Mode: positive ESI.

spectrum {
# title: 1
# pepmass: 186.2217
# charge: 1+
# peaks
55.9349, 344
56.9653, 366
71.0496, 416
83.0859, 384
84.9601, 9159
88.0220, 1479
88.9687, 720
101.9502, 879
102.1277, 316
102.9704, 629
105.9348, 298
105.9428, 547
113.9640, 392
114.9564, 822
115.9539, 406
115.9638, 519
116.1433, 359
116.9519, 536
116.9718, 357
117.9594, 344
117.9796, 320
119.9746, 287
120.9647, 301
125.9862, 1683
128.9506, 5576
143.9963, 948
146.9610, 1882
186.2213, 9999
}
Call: Ion formula C12H28N+; adduct and structure open. Possibly formed in the source. Much of the strong signal is not assigned to this ion. Observed at 33.6 min.

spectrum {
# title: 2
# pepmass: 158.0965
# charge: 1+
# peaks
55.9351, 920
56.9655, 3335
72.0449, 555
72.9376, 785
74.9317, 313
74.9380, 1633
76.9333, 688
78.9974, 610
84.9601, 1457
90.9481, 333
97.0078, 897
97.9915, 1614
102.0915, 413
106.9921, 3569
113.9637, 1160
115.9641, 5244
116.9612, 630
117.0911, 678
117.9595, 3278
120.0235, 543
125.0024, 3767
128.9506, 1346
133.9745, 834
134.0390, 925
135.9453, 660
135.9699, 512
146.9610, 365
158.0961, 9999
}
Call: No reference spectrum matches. No confident formula. Observed at 33.4 min.

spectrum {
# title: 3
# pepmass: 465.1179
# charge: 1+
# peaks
69.0341, 794 "C4H5O+"
73.0288, 571 "C3H5O2+"
74.0968, 386
81.0703, 3354 "C6H9+"
85.0286, 663 "C4H5O2+"
87.0443, 381
95.0856, 715 "C7H11+"
97.0285, 703 "C5H5O2+"
115.0391, 1102 "C5H7O3+"
127.0382, 297
133.0492, 421 "C5H9O4+"
137.0595, 711 "C8H9O2+"
137.1324, 812
145.0492, 313
153.0176, 378
301.0692, 1183
301.1026, 314
303.0482, 307
311.0543, 1902
416.9890, 516
432.0833, 3791 "C24H16O8+•"
433.0863, 1300
435.1066, 3803 "C24H19O8+"
436.1102, 1330
447.0440, 331
447.1068, 9999 "C25H19O8+"
448.1099, 2428
465.1181, 1825 "precursor"
}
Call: Tentatively COc1cc(C2Oc3c(O)cc(-c4cc(=O)c5c(O)cc(O)cc5o4)cc3C2CO)ccc1O or a related isomer (C25H20O9, [M+H]+). Confidence 0.50. Observed at 33.6 min.

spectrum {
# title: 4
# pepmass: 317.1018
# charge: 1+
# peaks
55.0549, 985 "C4H7+"
81.0702, 980 "C6H9+"
84.9599, 945
87.0444, 1516 "C4H7O2+"
99.0806, 2209 "C6H11O+"
102.0917, 3164
107.0492, 1383 "C7H7O+"
123.1167, 798
128.1066, 912
135.0440, 9999 "C8H7O2+"
136.0475, 840
163.0390, 3386 "C9H7O3+"
167.0336, 3842 "C8H7O4+"
170.1899, 2578
177.0544, 5668 "C10H9O3+"
179.0698, 2883 "C10H11O3+"
183.0283, 1000 "C8H7O5+"
184.1697, 3073
184.2055, 765
212.2006, 2632
214.2160, 1220
237.9078, 1986
257.0786, 797
272.2573, 7240
289.1064, 1051
298.2735, 908
299.0928, 900
317.1008, 1660 "precursor"
}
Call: Ion C17H17O6+, likely [M+H]+ of C17H16O6; structure open. Confidence 0.73. Observed at 33.6 min.

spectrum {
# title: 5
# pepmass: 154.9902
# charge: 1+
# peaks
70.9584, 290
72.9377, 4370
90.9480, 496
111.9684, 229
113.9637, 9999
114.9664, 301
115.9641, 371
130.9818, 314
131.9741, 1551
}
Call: Likely inorganic or metal-containing ion. Confidence 0.80. Observed at 33.7 min.

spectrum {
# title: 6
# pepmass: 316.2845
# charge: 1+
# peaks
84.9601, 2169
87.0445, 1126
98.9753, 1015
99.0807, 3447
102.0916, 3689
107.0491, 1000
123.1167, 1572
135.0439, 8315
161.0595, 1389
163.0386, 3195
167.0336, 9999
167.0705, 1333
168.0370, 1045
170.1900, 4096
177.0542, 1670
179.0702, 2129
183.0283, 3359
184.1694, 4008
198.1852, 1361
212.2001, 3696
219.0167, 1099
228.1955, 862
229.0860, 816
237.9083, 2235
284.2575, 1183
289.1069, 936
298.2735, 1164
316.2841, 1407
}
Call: Ion formula C18H38NO3+; adduct and structure open. Observed at 33.4 min.

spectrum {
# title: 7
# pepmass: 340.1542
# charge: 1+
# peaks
55.0549, 657 "C4H7+"
57.0704, 1024 "C4H9+"
69.0704, 854 "C5H9+"
81.0703, 1556 "C6H9+"
83.0861, 778 "C6H11+"
84.9600, 1301
95.0857, 1499 "C7H11+"
97.0651, 1160 "C6H9O+"
105.0701, 882 "C8H9+"
107.0491, 3242 "C7H7O+"
109.1010, 1175 "C8H13+"
121.1013, 824 "C9H13+"
123.1165, 903 "C9H15+"
137.0592, 1721 "C8H9O2+"
147.1167, 790 "C11H15+"
151.0737, 673
175.0753, 1198 "C11H11O2+"
177.0554, 656 "C10H9O3+"
178.0861, 3405 "C10H12NO2+"
197.0828, 1321 "C13H11NO+•"
215.0936, 9999 "C13H13NO2+•"
216.0974, 1256
233.1041, 4050 "C13H15NO3+•"
234.1081, 1106
269.1159, 1996
296.1273, 1124
338.1999, 1535
340.1533, 9887 "precursor"
}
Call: Ion formula probably C20H22NO4+. Confidence 0.88. Observed at 33.7 min.

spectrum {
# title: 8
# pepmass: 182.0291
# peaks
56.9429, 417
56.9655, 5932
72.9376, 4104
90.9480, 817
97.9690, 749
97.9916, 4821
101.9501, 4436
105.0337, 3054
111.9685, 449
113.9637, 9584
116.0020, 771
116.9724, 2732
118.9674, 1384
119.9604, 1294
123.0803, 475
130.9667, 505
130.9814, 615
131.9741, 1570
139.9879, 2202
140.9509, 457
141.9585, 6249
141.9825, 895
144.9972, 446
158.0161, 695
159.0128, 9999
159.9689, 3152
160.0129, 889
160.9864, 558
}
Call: Likely inorganic or metal-containing ion. Confidence 0.80. Observed at 33.4 min.

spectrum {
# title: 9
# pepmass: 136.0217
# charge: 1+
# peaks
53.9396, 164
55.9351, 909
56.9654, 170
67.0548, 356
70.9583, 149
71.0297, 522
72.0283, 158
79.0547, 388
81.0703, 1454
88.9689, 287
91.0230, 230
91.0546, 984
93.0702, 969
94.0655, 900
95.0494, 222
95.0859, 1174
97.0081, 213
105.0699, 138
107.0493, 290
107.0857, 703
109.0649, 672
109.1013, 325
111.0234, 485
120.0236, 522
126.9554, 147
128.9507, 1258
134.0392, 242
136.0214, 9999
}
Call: Ion formula probably C7H6NS+. The call may need more than this one scan. Observed at 33.5 min.

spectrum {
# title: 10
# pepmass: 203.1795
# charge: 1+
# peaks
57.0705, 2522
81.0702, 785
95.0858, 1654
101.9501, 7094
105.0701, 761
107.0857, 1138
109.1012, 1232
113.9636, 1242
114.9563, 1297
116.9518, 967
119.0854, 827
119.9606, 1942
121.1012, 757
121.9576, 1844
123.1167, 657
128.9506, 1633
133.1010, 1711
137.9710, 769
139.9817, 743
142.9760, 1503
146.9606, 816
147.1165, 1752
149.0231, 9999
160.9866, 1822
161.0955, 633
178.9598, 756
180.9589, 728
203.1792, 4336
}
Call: Ion formula probably C15H23+. Much of the strong signal is not assigned to this ion. Observed at 33.4 min.

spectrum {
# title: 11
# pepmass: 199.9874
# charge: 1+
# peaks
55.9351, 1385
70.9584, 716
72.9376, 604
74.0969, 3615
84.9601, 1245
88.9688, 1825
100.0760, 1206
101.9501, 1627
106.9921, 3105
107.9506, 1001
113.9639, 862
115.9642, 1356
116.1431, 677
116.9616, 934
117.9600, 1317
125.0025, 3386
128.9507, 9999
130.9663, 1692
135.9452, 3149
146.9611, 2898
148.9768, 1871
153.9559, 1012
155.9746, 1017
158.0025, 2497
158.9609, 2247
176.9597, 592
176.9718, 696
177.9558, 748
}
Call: Likely inorganic or metal-containing ion. Confidence 0.80. Observed at 33.4 min.

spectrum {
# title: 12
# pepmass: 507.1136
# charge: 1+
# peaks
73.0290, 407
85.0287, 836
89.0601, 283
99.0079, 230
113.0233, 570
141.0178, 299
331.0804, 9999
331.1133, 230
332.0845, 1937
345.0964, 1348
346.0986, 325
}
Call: Ion formula probably C23H23O13+. Observed at 33.5 min.

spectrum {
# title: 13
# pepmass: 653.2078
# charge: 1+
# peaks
71.0499, 673 "C4H7O+"
85.0290, 1284 "C4H5O2+"
129.0546, 277
249.0903, 259
345.0963, 9999 "C18H17O7+"
346.0995, 2076
}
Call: Tentatively 3',4',5'-Trimethoxytricetin 7-[rhamnosyl-(1->6)-glucoside], COc1cc(-c2cc(=O)c3c(O)cc(OC4OC(COC5OC(C)C(O)C(O)C5O)C(O)C(O)C4O)cc3o2)cc(OC)c1OC or a related isomer (C30H36O16, [M+H]+). Confidence 0.57. Observed at 33.4 min.

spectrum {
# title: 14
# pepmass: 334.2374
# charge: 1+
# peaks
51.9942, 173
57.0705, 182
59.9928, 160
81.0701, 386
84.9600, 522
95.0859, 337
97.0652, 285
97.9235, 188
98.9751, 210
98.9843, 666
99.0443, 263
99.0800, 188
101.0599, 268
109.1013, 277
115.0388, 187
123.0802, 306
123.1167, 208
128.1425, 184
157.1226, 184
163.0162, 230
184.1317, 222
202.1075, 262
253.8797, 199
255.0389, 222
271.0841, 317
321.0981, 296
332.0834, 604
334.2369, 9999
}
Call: Ion formula probably C20H32NO3+. Observed at 33.6 min.

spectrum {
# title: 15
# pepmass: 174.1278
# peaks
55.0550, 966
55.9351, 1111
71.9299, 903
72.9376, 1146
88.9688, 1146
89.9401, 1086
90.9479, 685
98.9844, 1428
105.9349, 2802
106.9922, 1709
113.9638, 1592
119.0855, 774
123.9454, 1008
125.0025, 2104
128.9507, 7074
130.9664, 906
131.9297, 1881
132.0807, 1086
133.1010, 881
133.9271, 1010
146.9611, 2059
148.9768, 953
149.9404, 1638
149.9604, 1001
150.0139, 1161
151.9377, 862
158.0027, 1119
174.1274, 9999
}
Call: Ion formula probably C12H16N+. The call may need more than this one scan. Much of the strong signal is not assigned to this ion. Observed at 33.5 min.

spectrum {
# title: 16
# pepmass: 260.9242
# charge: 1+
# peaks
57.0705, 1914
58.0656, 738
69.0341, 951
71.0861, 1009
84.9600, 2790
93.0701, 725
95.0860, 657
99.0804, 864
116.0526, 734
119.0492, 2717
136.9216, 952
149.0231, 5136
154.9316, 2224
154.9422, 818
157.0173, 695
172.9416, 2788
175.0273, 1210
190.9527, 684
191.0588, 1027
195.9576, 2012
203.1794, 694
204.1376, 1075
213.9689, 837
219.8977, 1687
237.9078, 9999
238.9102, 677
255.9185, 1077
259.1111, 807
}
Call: Likely inorganic or metal-containing ion. Confidence 0.80. Observed at 33.4 min.

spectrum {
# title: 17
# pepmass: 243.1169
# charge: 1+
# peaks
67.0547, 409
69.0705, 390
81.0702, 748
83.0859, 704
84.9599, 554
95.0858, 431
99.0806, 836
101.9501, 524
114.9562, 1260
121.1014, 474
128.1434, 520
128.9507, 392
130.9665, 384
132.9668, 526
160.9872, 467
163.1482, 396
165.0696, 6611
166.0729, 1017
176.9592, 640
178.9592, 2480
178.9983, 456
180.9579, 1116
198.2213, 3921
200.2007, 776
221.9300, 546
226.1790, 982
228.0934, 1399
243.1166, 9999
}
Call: Ion formula probably C19H15+. Observed at 33.7 min.

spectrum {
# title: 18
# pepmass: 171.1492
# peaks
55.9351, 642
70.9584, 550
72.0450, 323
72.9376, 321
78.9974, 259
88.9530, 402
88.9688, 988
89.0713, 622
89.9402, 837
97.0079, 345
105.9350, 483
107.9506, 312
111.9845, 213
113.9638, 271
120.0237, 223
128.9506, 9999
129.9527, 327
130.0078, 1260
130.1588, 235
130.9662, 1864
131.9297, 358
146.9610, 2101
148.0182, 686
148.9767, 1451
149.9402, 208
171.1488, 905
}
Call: Ion formula probably C9H19N2O+. This scan alone may not settle the call. Much of the strong signal is not assigned to this ion. Observed at 33.4 min.

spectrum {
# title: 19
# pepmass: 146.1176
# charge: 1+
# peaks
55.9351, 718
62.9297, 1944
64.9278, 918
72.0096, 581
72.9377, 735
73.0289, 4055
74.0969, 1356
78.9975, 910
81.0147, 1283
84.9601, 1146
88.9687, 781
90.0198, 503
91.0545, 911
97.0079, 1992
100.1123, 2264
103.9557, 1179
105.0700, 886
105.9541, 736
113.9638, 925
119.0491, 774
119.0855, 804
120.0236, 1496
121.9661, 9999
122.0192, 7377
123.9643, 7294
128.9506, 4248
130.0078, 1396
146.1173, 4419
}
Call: Ion formula probably C7H16NO2+. Much of the strong signal is not assigned to this ion. Observed at 33.4 min.

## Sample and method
Sample origin: Nelumbo nucifera
Instrument: Q Exactive
Study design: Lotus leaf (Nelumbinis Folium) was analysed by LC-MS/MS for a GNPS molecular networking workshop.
Sample: method: Q Exactive; material: leaf
Title: Workshop molecular network
Keywords: Lotus leaf (Nelumbinis Folium), GNPS
